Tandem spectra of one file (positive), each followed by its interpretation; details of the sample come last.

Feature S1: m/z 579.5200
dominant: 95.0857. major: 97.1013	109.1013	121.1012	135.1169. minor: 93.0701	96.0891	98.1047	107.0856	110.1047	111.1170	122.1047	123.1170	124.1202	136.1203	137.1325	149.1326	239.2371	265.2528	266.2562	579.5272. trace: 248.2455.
Small ions: 149.1326 C11H17+, 137.1325 C10H17+, 135.1169 C10H15+, 123.1170 C9H15+, 121.1012 C9H13+, 111.1170 C8H15+, 109.1013 C8H13+, 107.0856 C8H11+, 97.1013 C7H13+, 95.0857 C7H11+, 93.0701 C7H9+. Tentative formulas, best first: C34H67N4O3+, score 0.08. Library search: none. tR 56.9 min.

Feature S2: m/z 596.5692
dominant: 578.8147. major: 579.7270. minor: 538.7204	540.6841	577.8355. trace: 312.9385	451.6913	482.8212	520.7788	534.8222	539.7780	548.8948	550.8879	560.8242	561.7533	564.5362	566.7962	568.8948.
Reads as inorganic or metal-containing ion. Confidence 0.65. tR 56.7 min.

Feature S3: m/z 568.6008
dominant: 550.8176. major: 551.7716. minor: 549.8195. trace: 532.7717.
Ion formula C37H78NO2+; adduct and structure open. A better scan would help confirm this. tR 57.3 min.

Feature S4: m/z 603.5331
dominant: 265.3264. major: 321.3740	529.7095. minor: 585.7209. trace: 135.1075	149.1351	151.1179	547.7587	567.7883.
Tentative composition C39H71O4+. tR 56.9 min.

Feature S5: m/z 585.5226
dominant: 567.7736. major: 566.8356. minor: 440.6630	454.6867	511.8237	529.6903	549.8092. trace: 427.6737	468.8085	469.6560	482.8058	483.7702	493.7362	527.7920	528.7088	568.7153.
Reads as inorganic or metal-containing ion. Confidence 0.65. tR 56.9 min.

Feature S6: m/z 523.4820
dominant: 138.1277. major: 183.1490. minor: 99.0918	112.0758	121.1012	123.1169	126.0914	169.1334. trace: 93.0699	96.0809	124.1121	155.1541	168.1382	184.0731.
Tentative formulas, best first: C32H63N2O3+, score 0.62. The first would be C32H62N2O3 as [M+H]+. Assuming C32H63N2O3+: main product ions: 183.1490 C10H19N2O+, 169.1334 C9H17N2O+, 168.1382 C10H18NO+, 155.1541 C9H19N2+, 138.1277 C9H16N+, 126.0914 C7H12NO+, 124.1121 C8H14N+, 123.1169 C9H15+, 121.1012 C9H13+, 112.0758 C6H10NO+, 99.0918 C5H11N2+, 96.0809 C6H10N+, 93.0699 C7H9+. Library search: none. tR 57.1 min.

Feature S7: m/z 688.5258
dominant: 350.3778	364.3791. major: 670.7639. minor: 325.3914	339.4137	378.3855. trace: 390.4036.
Tentative composition C38H75NO7P+. Much of the strong signal is not assigned to this ion. tR 57.1 min.

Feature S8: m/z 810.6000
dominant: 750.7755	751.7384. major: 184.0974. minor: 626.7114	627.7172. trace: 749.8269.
Tentative composition C46H85NO8P+. Much of the strong signal is not assigned to this ion. tR 56.7 min.

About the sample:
Organism: Homo sapiens
Mass spectrometer: LTQ Orbitrap Velos
This injection: method: lipidomics LC-MS/MS positive mode, HSS T3 column, LTQ Orbitrap Velos; material: primary human airway epithelial cells; treatment: icMERS-CoV infection; time: 24 h
Dataset: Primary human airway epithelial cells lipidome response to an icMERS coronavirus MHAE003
